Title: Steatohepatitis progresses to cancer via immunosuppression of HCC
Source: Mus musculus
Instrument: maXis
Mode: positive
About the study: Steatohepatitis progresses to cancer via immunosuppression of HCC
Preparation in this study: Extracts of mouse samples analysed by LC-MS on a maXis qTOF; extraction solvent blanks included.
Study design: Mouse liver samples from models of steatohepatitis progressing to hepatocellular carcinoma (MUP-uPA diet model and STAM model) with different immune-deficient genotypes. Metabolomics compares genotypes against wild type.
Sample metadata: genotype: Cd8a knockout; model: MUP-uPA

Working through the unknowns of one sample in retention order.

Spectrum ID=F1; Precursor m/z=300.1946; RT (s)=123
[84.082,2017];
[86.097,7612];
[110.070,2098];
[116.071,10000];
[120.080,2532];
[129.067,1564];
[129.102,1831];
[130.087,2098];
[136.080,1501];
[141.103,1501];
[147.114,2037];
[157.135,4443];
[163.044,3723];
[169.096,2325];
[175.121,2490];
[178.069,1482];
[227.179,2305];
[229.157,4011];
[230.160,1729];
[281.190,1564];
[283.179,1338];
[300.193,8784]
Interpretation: C14H26N3O4+; most likely C14H25N3O4 as [M+H]+. No structure assigned. This scan alone may not settle the call. Estimated probability 0.87.
Candidates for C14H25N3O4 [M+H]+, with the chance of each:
Ala-Ile-Pro, CCC(C)C(NC(=O)C(C)N)C(=O)N1CCCC1C(=O)O 7%
Ala-Leu-Pro, CC(C)CC(NC(=O)C(C)N)C(=O)N1CCCC1C(=O)O 4%
Leu-Ala-Pro, CC(C)CC(N)C(=O)NC(C)C(=O)N1CCCC1C(=O)O 4%
other 85%
Assigned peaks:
84.082: C5H10N+
86.097: C5H12N+
110.070: C5H8N3+ (loss of C9H18O4)
116.071: C5H10NO2+ (loss of C9H16N2O2)
120.080: C8H10N+ (loss of C6H16N2O4)
129.067: C5H9N2O2+ (loss of C9H17NO2)
129.102: C6H13N2O+ (loss of C8H13NO3)
130.087: C6H12NO2+ (loss of C8H14N2O2)
141.103: C7H13N2O+ (loss of C7H13NO3)
147.114: C6H15N2O2+ (loss of C8H11NO2)
157.135: C8H17N2O+ (loss of C6H9NO3)
227.179: C12H23N2O2+ (loss of C2H3NO2)
229.157: C11H21N2O3+ (loss of C3H5NO)
300.193: C14H26N3O4+ (precursor)

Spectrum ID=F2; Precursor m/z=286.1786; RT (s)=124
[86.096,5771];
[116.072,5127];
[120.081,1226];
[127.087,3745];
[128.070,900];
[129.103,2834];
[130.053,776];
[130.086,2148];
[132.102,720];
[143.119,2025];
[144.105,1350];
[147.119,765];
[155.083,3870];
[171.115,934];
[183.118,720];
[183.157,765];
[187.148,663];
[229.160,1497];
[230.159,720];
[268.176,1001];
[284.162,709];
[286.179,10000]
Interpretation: Ion formula probably C13H24N3O4+. Estimated probability 0.61.
Candidates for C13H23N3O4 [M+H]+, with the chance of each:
CC(C)CC(N)C(=O)NCC(=O)N1CCCC1C(=O)O 10%
Ile-Gly-Pro, CCC(C)C(N)C(=O)NCC(=O)N1CCCC1C(=O)O 9%
Gly-Leu-Pro, CC(C)CC(NC(=O)CN)C(=O)N1CCCC1C(=O)O 7%
other 74%
Assigned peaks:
86.096: C5H12N+
116.072: C5H10NO2+ (loss of C8H14N2O2)
120.081: C8H10N+ (loss of C5H14N2O4)
127.087: C6H11N2O+ (loss of C7H13NO3)
128.070: C6H10NO2+ (loss of C7H14N2O2)
129.103: C6H13N2O+ (loss of C7H11NO3)
130.086: C6H12NO2+ (loss of C7H12N2O2)
132.102: C6H14NO2+ (loss of C7H10N2O2)
143.119: C7H15N2O+ (loss of C6H9NO3)
147.119: C11H15+ (loss of C2H9N3O4)
155.083: C7H11N2O2+ (loss of C6H13NO2)
171.115: C8H15N2O2+ (loss of C5H9NO2)
187.148: C9H19N2O2+ (loss of C4H5NO2)
286.179: C13H24N3O4+ (precursor)

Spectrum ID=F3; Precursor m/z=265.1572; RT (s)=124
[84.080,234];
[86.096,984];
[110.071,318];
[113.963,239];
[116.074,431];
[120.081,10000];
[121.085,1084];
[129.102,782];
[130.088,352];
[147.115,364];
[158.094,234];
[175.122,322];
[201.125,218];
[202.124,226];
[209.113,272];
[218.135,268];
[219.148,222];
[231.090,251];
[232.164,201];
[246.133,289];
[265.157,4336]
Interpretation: Likely Phenylalanylvaline, CC(C)C(NC(=O)C(N)Cc1ccccc1)C(=O)O or a close isomer (C14H20N2O3, [M+H]+). Likely class: Carboxylic acids and derivatives. Estimated probability 0.88.
Candidates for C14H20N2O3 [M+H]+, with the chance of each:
Phenylalanylvaline, CC(C)C(NC(=O)C(N)Cc1ccccc1)C(=O)O 88%
other 12%
Assigned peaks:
86.096: C5H12N+ (loss of C9H9NO3)
120.081: C8H10N+ (loss of C6H11NO3)
129.102: C6H13N2O+ (loss of C8H8O2)
265.157: C14H21N2O3+ (precursor)

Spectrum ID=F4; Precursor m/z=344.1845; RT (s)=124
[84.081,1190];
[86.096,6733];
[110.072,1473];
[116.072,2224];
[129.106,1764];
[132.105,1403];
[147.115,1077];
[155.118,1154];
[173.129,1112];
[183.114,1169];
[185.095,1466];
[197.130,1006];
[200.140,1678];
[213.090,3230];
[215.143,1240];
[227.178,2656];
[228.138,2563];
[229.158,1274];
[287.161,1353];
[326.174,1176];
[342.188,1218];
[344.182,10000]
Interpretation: Ion formula probably C15H26N3O6+. This scan alone may not settle the call. Estimated probability 0.75.
Candidates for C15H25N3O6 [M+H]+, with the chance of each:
Asp-Pro-Ile, CCC(C)C(NC(=O)C1CCCN1C(=O)C(N)CC(=O)O)C(=O)O 13%
Asp-Pro-Leu, CC(C)CC(NC(=O)C1CCCN1C(=O)C(N)CC(=O)O)C(=O)O 3%
other 84%
Assigned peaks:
84.081: C5H10N+
86.096: C5H12N+
110.072: C5H8N3+
116.072: C5H10NO2+
147.115: C6H15N2O2+ (loss of C9H11NO4)
155.118: C8H15N2O+ (loss of C7H11NO5)
173.129: C8H17N2O2+ (loss of C7H9NO4)
183.114: C9H15N2O2+ (loss of C6H11NO4)
185.095: C8H13N2O3+ (loss of C7H13NO3)
197.130: C10H17N2O2+ (loss of C5H9NO4)
200.140: C9H18N3O2+ (loss of C6H8O4)
213.090: C9H13N2O4+ (loss of C6H13NO2)
227.178: C12H23N2O2+ (loss of C3H3NO4)
228.138: C10H18N3O3+ (loss of C5H8O3)
229.158: C11H21N2O3+ (loss of C4H5NO3)
287.161: C13H23N2O5+ (loss of C2H3NO)
326.174: C15H24N3O5+ (loss of H2O)
344.182: C15H26N3O6+ (precursor)

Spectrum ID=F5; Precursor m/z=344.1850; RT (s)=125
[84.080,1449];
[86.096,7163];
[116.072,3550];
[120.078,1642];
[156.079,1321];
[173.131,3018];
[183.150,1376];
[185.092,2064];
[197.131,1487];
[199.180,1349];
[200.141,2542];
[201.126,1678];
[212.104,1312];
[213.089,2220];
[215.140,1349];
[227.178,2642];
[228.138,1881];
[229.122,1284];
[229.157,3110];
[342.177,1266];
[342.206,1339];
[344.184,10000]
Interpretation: Mass differences fit C5H7NO3 to 215.140. Low-mass fragments fit 116.072 C5H10NO2+, 86.096 C5H12N+, 84.080 C5H10N+. Possible markers: 86.096 (leucine or isoleucine immonium), 84.080 (lysine or pipecolate immonium). Formula candidates: C15H26N3O6+, score 0.22. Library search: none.

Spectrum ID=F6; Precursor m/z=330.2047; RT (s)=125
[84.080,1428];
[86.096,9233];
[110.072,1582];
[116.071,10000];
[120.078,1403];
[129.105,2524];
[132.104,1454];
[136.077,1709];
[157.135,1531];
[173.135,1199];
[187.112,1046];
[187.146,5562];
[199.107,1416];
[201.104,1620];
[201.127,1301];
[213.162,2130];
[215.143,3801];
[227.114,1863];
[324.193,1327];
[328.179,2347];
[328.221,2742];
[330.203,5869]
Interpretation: C15H28N3O5+; most likely C15H27N3O5 as [M+H]+. No structure assigned. Likely class: Carboxylic acids and derivatives. This scan alone may not settle the call. Estimated probability 0.93.
Candidates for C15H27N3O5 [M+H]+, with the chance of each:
Thr-Leu-Pro, CC(C)CC(NC(=O)C(N)C(C)O)C(=O)N1CCCC1C(=O)O 7%
Thr-Ile-Pro, CCC(C)C(NC(=O)C(N)C(C)O)C(=O)N1CCCC1C(=O)O 5%
other 88%
Assigned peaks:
84.080: C5H10N+
86.096: C5H12N+
110.072: C5H8N3+
116.071: C5H10NO2+
120.078: C3H10N3O2+
132.104: C6H14NO2+ (loss of C9H14N2O3)
136.077: C8H10NO+ (loss of C7H18N2O4)
157.135: C8H17N2O+ (loss of C7H11NO4)
173.135: C13H17+ (loss of C2H11N3O5)
187.112: C13H15O+ (loss of C2H13N3O4)
187.146: C9H19N2O2+ (loss of C6H9NO3)
201.104: C12H13N2O+ (loss of C3H15NO4)
213.162: C11H21N2O2+ (loss of C4H7NO3)
330.203: C15H28N3O5+ (precursor)

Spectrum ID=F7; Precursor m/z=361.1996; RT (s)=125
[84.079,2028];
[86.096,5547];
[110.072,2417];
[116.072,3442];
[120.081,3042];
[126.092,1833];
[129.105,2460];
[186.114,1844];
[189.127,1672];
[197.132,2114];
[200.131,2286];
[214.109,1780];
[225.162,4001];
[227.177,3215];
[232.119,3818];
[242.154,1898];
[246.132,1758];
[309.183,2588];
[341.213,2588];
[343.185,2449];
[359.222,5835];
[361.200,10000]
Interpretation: Ion formula probably C16H29N2O7+. This scan alone may not settle the call. Estimated probability 0.69.
Assigned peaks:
86.096: C5H12N+
116.072: C5H10NO2+
120.081: C8H10N+
126.092: C7H12NO+
129.105: C6H13N2O+
186.114: C9H16NO3+ (loss of C7H13NO4)
189.127: C13H17O+ (loss of C3H12N2O6)
200.131: C10H18NO3+ (loss of C6H11NO4)
214.109: C10H16NO4+ (loss of C6H13NO3)
225.162: C12H21N2O2+ (loss of C4H8O5)
227.177: C12H23N2O2+ (loss of C4H6O5)
232.119: C10H18NO5+ (loss of C6H11NO2)
343.185: C16H27N2O6+ (loss of H2O)
361.200: C16H29N2O7+ (precursor)

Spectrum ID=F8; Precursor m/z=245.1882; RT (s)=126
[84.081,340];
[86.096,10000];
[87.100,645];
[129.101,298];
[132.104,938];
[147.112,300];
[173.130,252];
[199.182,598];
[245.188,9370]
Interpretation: Likely H-Ile-Leu-OH, CCC(C)C(N)C(=O)NC(CC(C)C)C(=O)O or a close isomer (C12H24N2O3, [M+H]+). Estimated probability 0.79.
Candidates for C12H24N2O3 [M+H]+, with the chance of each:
Leucylleucine, CC(C)CC(N)C(=O)NC(CC(C)C)C(=O)O 30%
H-Leu-Ile-OH, CCC(C)C(NC(=O)C(N)CC(C)C)C(=O)O 8%
H-Ile-Leu-OH, CCC(C)C(N)C(=O)NC(CC(C)C)C(=O)O 6%
Isoleucylisoleucine, CCC(C)C(N)C(=O)NC(C(=O)O)C(C)CC 4%
other 52%
Assigned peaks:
86.096: C5H12N+ (loss of C7H13NO3)
132.104: C6H14NO2+ (loss of C6H11NO)
199.182: C11H23N2O+ (loss of CH2O2)
245.188: C12H25N2O3+ (precursor)

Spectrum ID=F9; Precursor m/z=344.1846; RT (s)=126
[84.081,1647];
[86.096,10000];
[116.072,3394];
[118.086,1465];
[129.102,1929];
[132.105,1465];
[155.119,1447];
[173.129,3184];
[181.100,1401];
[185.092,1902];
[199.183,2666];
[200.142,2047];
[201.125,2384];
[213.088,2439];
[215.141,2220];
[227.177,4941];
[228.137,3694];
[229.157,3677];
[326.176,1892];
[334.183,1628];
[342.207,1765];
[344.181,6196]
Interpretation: Mass differences fit H2O to 326.176, C5H7NO3 to 215.141. Low-mass fragments fit 118.086 C5H12NO2+, 116.072 C5H10NO2+, 86.096 C5H12N+, 84.081 C5H10N+. Possible markers: 86.096 (leucine or isoleucine immonium), 84.081 (lysine or pipecolate immonium). Formula candidates: C15H26N3O6+, score 0.23. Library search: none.

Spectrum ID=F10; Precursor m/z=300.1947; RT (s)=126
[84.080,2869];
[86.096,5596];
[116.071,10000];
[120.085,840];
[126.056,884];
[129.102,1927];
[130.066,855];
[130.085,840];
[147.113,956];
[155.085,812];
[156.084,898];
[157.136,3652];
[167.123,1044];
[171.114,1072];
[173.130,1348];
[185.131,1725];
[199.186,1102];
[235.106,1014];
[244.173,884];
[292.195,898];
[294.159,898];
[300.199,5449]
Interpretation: Low-mass fragments fit 147.113 C6H15N2O2+, 116.071 C5H10NO2+, 86.096 C5H12N+, 84.080 C5H10N+. Possible markers: 86.096 (leucine or isoleucine immonium), 84.080 (lysine or pipecolate immonium). No confident formula. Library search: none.

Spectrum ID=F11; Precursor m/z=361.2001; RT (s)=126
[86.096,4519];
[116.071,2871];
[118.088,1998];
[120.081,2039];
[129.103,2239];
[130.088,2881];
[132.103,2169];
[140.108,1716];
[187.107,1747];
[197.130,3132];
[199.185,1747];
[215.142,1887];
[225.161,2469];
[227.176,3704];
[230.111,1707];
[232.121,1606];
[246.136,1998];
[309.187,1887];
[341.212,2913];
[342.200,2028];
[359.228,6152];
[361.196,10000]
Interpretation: Ion formula probably C16H29N2O7+. This scan alone may not settle the call. Estimated probability 0.71.
Assigned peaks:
86.096: C5H12N+
116.071: C5H10NO2+
118.088: C5H12NO2+
120.081: C8H10N+
129.103: C6H13N2O+
130.088: C6H12NO2+
132.103: C6H14NO2+
140.108: C8H14NO+
187.107: C8H15N2O3+ (loss of C8H14O4)
197.130: C10H17N2O2+ (loss of C6H12O5)
215.142: C10H19N2O3+ (loss of C6H10O4)
225.161: C12H21N2O2+ (loss of C4H8O5)
227.176: C12H23N2O2+ (loss of C4H6O5)
232.121: C10H18NO5+ (loss of C6H11NO2)
246.136: C11H20NO5+ (loss of C5H9NO2)
361.196: C16H29N2O7+ (precursor)

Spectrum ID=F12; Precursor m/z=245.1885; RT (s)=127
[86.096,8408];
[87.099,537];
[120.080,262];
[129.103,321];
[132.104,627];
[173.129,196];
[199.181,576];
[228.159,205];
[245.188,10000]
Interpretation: Likely H-Ile-Leu-OH, CCC(C)C(N)C(=O)NC(CC(C)C)C(=O)O or a close isomer (C12H24N2O3, [M+H]+). Likely class: Carboxylic acids and derivatives. Estimated probability 0.79.
Candidates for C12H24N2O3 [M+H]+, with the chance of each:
Leucylleucine, CC(C)CC(N)C(=O)NC(CC(C)C)C(=O)O 30%
H-Leu-Ile-OH, CCC(C)C(NC(=O)C(N)CC(C)C)C(=O)O 8%
H-Ile-Leu-OH, CCC(C)C(N)C(=O)NC(CC(C)C)C(=O)O 6%
Isoleucylisoleucine, CCC(C)C(N)C(=O)NC(C(=O)O)C(C)CC 4%
other 52%
Assigned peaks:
86.096: C5H12N+ (loss of C7H13NO3)
132.104: C6H14NO2+ (loss of C6H11NO)
199.181: C11H23N2O+ (loss of CH2O2)
245.188: C12H25N2O3+ (precursor)

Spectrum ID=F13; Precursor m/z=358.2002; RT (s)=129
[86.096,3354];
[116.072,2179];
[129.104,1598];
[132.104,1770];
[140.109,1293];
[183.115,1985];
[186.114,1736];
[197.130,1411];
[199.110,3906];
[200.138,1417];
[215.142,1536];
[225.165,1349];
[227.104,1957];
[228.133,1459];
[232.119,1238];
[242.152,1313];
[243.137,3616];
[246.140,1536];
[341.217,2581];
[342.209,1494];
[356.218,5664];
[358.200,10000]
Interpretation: C16H28N3O6+; most likely C16H27N3O6 as [M+H]+. No structure assigned. This scan alone may not settle the call. Estimated probability 0.86.
Assigned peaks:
86.096: C5H12N+
116.072: C5H10NO2+
129.104: C6H13N2O+
132.104: C6H14NO2+
140.109: C8H14NO+
183.115: C9H15N2O2+ (loss of C7H13NO4)
186.114: C9H16NO3+ (loss of C7H12N2O3)
197.130: C10H17N2O2+ (loss of C6H11NO4)
199.110: C9H15N2O3+ (loss of C7H13NO3)
227.104: C10H15N2O4+ (loss of C6H13NO2)
228.133: C10H18N3O3+ (loss of C6H10O3)
232.119: C10H18NO5+ (loss of C6H10N2O)
242.152: C11H20N3O3+ (loss of C5H8O3)
243.137: C11H19N2O4+ (loss of C5H9NO2)
358.200: C16H28N3O6+ (precursor)

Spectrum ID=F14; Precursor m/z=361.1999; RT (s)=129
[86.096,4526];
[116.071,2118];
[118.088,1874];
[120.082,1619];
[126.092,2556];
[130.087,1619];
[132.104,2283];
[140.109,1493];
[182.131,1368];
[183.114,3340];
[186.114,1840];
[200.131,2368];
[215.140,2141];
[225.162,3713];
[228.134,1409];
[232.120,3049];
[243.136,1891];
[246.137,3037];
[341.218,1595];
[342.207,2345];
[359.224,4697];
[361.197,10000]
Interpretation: Ion formula probably C16H29N2O7+. This scan alone may not settle the call. Estimated probability 0.72.
Assigned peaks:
86.096: C5H12N+
116.071: C5H10NO2+
118.088: C5H12NO2+
120.082: C8H10N+
126.092: C7H12NO+
130.087: C6H12NO2+
132.104: C6H14NO2+
140.109: C8H14NO+
183.114: C9H15N2O2+ (loss of C7H14O5)
186.114: C9H16NO3+ (loss of C7H13NO4)
200.131: C10H18NO3+ (loss of C6H11NO4)
215.140: C10H19N2O3+ (loss of C6H10O4)
225.162: C12H21N2O2+ (loss of C4H8O5)
232.120: C10H18NO5+ (loss of C6H11NO2)
243.136: C11H19N2O4+ (loss of C5H10O3)
246.137: C11H20NO5+ (loss of C5H9NO2)
361.197: C16H29N2O7+ (precursor)

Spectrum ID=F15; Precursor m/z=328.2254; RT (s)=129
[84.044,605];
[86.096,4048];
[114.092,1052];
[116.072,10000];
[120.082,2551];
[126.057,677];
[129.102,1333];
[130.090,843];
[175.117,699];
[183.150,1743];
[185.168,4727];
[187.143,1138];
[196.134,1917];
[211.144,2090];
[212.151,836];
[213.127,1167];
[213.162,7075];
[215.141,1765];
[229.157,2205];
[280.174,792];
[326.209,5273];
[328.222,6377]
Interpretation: [M+H]+ of C16H29N3O4; a weak lead is Ile-Val-Pro, CCC(C)C(N)C(=O)NC(C(=O)N1CCCC1C(=O)O)C(C)C or something close to it. Estimated probability 0.50.
Candidates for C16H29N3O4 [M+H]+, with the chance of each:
Leu-Val-Pro, CC(C)CC(N)C(=O)NC(C(=O)N1CCCC1C(=O)O)C(C)C 6%
Ile-Val-Pro, CCC(C)C(N)C(=O)NC(C(=O)N1CCCC1C(=O)O)C(C)C 6%
other 88%
Assigned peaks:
84.044: C4H6NO+
86.096: C5H12N+
114.092: C6H12NO+
116.072: C5H10NO2+
120.082: C8H10N+
126.057: C6H8NO2+
129.102: C6H13N2O+ (loss of C10H17NO3)
183.150: C10H19N2O+ (loss of C6H11NO3)
185.168: C10H21N2O+ (loss of C6H9NO3)
187.143: C9H19N2O2+ (loss of C7H11NO2)
196.134: C11H18NO2+ (loss of C5H12N2O2)
211.144: C11H19N2O2+ (loss of C5H11NO2)
213.162: C11H21N2O2+ (loss of C5H9NO2)
215.141: C10H19N2O3+ (loss of C6H11NO)
229.157: C11H21N2O3+ (loss of C5H9NO)
328.222: C16H30N3O4+ (precursor)

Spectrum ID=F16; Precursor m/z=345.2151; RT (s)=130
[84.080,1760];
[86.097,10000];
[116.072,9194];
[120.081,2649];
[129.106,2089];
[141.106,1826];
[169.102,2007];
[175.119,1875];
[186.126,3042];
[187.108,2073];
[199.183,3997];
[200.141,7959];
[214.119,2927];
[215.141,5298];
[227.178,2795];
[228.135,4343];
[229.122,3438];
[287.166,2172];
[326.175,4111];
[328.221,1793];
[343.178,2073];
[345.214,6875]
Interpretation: C15H29N4O5+; most likely C15H28N4O5 as [M+H]+. No structure assigned. This scan alone may not settle the call. Estimated probability 0.71.
Assigned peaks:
84.080: C5H10N+
86.097: C5H12N+
116.072: C5H10NO2+
120.081: C8H10N+
169.102: C13H13+ (loss of C2H16N4O5)
175.119: C6H15N4O2+ (loss of C9H14O3)
186.126: C8H16N3O2+ (loss of C7H13NO3)
187.108: C8H15N2O3+ (loss of C7H14N2O2)
199.183: C11H23N2O+ (loss of C4H6N2O4)
200.141: C9H18N3O2+ (loss of C6H11NO3)
214.119: C9H16N3O3+ (loss of C6H13NO2)
215.141: C10H19N2O3+ (loss of C5H10N2O2)
227.178: C12H23N2O2+ (loss of C3H6N2O3)
228.135: C10H18N3O3+ (loss of C5H11NO2)
229.122: C10H17N2O4+ (loss of C5H12N2O)
345.214: C15H29N4O5+ (precursor)

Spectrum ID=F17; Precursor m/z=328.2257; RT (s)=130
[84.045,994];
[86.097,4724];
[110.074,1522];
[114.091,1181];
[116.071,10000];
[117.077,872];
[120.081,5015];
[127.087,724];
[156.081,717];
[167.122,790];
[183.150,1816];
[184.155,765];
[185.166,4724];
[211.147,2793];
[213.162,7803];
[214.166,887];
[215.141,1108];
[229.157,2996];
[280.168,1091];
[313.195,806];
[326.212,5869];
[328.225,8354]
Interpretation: [M+H]+ of C16H29N3O4; a weak lead is Ile-Val-Pro, CCC(C)C(N)C(=O)NC(C(=O)N1CCCC1C(=O)O)C(C)C or something close to it. Estimated probability 0.50.
Candidates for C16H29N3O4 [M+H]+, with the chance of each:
Leu-Val-Pro, CC(C)CC(N)C(=O)NC(C(=O)N1CCCC1C(=O)O)C(C)C 6%
Ile-Val-Pro, CCC(C)C(N)C(=O)NC(C(=O)N1CCCC1C(=O)O)C(C)C 6%
other 88%
Assigned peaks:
84.045: C4H6NO+
86.097: C5H12N+
114.091: C6H12NO+
116.071: C5H10NO2+
120.081: C8H10N+
127.087: C6H11N2O+
156.081: C11H10N+ (loss of C5H20N2O4)
183.150: C10H19N2O+ (loss of C6H11NO3)
185.166: C10H21N2O+ (loss of C6H9NO3)
211.147: C11H19N2O2+ (loss of C5H11NO2)
213.162: C11H21N2O2+ (loss of C5H9NO2)
215.141: C10H19N2O3+ (loss of C6H11NO)
229.157: C11H21N2O3+ (loss of C5H9NO)
280.168: C14H22N3O3+ (loss of C2H8O)
328.225: C16H30N3O4+ (precursor)

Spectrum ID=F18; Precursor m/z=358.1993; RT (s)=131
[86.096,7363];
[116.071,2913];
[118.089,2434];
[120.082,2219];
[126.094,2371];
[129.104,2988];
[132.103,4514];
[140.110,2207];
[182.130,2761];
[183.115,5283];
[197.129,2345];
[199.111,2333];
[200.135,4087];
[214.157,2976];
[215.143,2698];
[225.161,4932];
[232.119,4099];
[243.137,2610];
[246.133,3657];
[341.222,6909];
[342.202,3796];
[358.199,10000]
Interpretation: C16H28N3O6+; most likely C16H27N3O6 as [M+H]+. No structure assigned. This scan alone may not settle the call. Estimated probability 0.86.
Assigned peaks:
86.096: C5H12N+
116.071: C5H10NO2+
118.089: C5H12NO2+
120.082: C8H10N+
129.104: C6H13N2O+
132.103: C6H14NO2+
140.110: C8H14NO+
182.130: C9H16N3O+ (loss of C7H12O5)
183.115: C9H15N2O2+ (loss of C7H13NO4)
197.129: C10H17N2O2+ (loss of C6H11NO4)
199.111: C9H15N2O3+ (loss of C7H13NO3)
214.157: C10H20N3O2+ (loss of C6H8O4)
215.143: C15H19O+ (loss of CH9N3O5)
225.161: C12H21N2O2+ (loss of C4H7NO4)
232.119: C10H18NO5+ (loss of C6H10N2O)
243.137: C11H19N2O4+ (loss of C5H9NO2)
246.133: C11H20NO5+ (loss of C5H8N2O)
358.199: C16H28N3O6+ (precursor)

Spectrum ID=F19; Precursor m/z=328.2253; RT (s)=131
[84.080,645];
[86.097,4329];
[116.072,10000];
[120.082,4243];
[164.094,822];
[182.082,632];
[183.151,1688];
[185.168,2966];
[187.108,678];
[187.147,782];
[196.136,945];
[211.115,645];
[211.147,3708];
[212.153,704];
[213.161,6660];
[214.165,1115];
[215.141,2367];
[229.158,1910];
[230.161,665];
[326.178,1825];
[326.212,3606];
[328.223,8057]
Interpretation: [M+H]+ of C16H29N3O4; a weak lead is Ile-Val-Pro, CCC(C)C(N)C(=O)NC(C(=O)N1CCCC1C(=O)O)C(C)C or something close to it. Estimated probability 0.50.
Candidates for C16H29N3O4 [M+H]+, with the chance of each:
Leu-Val-Pro, CC(C)CC(N)C(=O)NC(C(=O)N1CCCC1C(=O)O)C(C)C 6%
Ile-Val-Pro, CCC(C)C(N)C(=O)NC(C(=O)N1CCCC1C(=O)O)C(C)C 6%
other 88%
Assigned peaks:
84.080: C5H10N+
86.097: C5H12N+
116.072: C5H10NO2+
120.082: C8H10N+
164.094: C6H14NO4+ (loss of C10H16N2)
182.082: C9H12NO3+ (loss of C7H18N2O)
183.151: C10H19N2O+ (loss of C6H11NO3)
185.168: C10H21N2O+ (loss of C6H9NO3)
187.108: C8H15N2O3+ (loss of C8H15NO)
187.147: C9H19N2O2+ (loss of C7H11NO2)
196.136: C11H18NO2+ (loss of C5H12N2O2)
211.147: C11H19N2O2+ (loss of C5H11NO2)
213.161: C11H21N2O2+ (loss of C5H9NO2)
215.141: C10H19N2O3+ (loss of C6H11NO)
229.158: C11H21N2O3+ (loss of C5H9NO)
328.223: C16H30N3O4+ (precursor)

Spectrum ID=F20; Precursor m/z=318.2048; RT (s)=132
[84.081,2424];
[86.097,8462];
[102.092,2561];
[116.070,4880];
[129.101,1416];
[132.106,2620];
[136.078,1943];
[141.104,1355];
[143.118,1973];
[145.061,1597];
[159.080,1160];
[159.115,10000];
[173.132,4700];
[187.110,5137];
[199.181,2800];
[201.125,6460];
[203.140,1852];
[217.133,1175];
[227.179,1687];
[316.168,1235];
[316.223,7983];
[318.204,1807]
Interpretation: C14H28N3O5+; most likely C14H27N3O5 as [M+H]+. No structure assigned. This scan alone may not settle the call. Estimated probability 0.93.
Assigned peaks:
84.081: C5H10N+
86.097: C5H12N+
102.092: C5H12NO+
116.070: C5H10NO2+
129.101: C6H13N2O+ (loss of C8H15NO4)
136.078: C8H10NO+ (loss of C6H18N2O4)
141.104: C7H13N2O+ (loss of C7H15NO4)
143.118: C7H15N2O+ (loss of C7H13NO4)
145.061: C5H9N2O3+ (loss of C9H19NO2)
159.115: C7H15N2O2+ (loss of C7H13NO3)
173.132: C13H17+ (loss of CH11N3O5)
187.110: C8H15N2O3+ (loss of C6H13NO2)
199.181: C11H23N2O+ (loss of C3H5NO4)
201.125: C9H17N2O3+ (loss of C5H11NO2)
203.140: C9H19N2O3+ (loss of C5H9NO2)
227.179: C12H23N2O2+ (loss of C2H5NO3)
318.204: C14H28N3O5+ (precursor)

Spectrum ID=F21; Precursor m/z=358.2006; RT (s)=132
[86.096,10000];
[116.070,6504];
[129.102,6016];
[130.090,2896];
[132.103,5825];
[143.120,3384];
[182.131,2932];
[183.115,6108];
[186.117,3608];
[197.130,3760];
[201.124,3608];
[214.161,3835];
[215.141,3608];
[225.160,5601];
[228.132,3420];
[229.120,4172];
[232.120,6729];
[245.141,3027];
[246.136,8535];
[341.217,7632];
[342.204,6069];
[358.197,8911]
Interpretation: C16H28N3O6+; most likely C16H27N3O6 as [M+H]+. No structure assigned. This scan alone may not settle the call. Estimated probability 0.74.
Assigned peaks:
86.096: C5H12N+
116.070: C5H10NO2+
129.102: C6H13N2O+
132.103: C6H14NO2+
143.120: C7H15N2O+
182.131: C9H16N3O+ (loss of C7H12O5)
183.115: C9H15N2O2+ (loss of C7H13NO4)
197.130: C10H17N2O2+ (loss of C6H11NO4)
201.124: C9H17N2O3+ (loss of C7H11NO3)
214.161: C15H20N+ (loss of CH8N2O6)
215.141: C10H19N2O3+ (loss of C6H9NO3)
225.160: C12H21N2O2+ (loss of C4H7NO4)
229.120: C10H17N2O4+ (loss of C6H11NO2)
232.120: C10H18NO5+ (loss of C6H10N2O)
245.141: C12H21O5+ (loss of C4H7N3O)
246.136: C11H20NO5+ (loss of C5H8N2O)
358.197: C16H28N3O6+ (precursor)

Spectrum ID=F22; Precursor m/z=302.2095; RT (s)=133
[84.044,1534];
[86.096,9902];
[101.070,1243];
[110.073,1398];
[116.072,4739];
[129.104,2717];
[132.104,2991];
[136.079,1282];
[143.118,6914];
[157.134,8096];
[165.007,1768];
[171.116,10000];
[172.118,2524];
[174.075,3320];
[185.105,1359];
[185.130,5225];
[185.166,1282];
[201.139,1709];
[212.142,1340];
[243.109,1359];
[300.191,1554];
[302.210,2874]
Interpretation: C14H28N3O4+; most likely C14H27N3O4 as [M+H]+. No structure assigned. Estimated probability 0.72.
Candidates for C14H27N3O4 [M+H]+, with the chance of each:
Gly-Leu-Leu, CC(C)CC(NC(=O)C(CC(C)C)NC(=O)CN)C(=O)O 14%
Gly-Leu-Ile, CCC(C)C(NC(=O)C(CC(C)C)NC(=O)CN)C(=O)O 14%
Gly-Ile-Leu, CCC(C)C(NC(=O)CN)C(=O)NC(CC(C)C)C(=O)O 10%
Gly-Ile-Ile, CCC(C)C(NC(=O)C(NC(=O)CN)C(C)CC)C(=O)O 10%
Ala-Val-Ile, CCC(C)C(NC(=O)C(NC(=O)C(C)N)C(C)C)C(=O)O 5%
other 47%
Assigned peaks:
84.044: C4H6NO+
86.096: C5H12N+
110.073: C5H8N3+ (loss of C9H20O4)
116.072: C5H10NO2+ (loss of C9H18N2O2)
129.104: C6H13N2O+ (loss of C8H15NO3)
132.104: C6H14NO2+ (loss of C8H14N2O2)
143.118: C7H15N2O+ (loss of C7H13NO3)
157.134: C8H17N2O+ (loss of C6H11NO3)
171.116: C13H15+ (loss of CH13N3O4)
174.075: C7H12NO4+ (loss of C7H16N2)
185.130: C9H17N2O2+ (loss of C5H11NO2)
185.166: C10H21N2O+ (loss of C4H7NO3)
201.139: C13H17N2+ (loss of CH11NO4)
302.210: C14H28N3O4+ (precursor)
